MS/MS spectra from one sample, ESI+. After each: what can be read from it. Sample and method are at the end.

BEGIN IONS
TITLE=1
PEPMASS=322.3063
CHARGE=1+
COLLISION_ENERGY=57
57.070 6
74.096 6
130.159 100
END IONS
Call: Fragments with one fitting formula: 130.159 C8H20N+, 74.096 C4H12N+, 57.070 C4H9+. Formula: undetermined. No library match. Eluted at 1.7 min.

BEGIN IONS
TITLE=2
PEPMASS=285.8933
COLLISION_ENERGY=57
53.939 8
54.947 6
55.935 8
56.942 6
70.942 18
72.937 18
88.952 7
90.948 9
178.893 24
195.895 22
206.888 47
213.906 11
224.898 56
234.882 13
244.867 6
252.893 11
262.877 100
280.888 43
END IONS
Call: Likely inorganic or metal-containing ion. Eluted at 1.1 min.

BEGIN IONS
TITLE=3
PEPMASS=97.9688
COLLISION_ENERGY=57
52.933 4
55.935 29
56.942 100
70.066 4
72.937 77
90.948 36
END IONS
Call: Likely inorganic or metal-containing ion. Eluted at 3.1 min.

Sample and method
Organism: Homo sapiens; Rickettsia parkeri
Acquired on: Thermo Q Exactive HF hybrid Orbitrap
Time: 4 days
Material: A549 cells
Strain: A549
Treatment: Rickettsia parkeri infection
This injection: genotype: Rickettsia parkeri & human
Title: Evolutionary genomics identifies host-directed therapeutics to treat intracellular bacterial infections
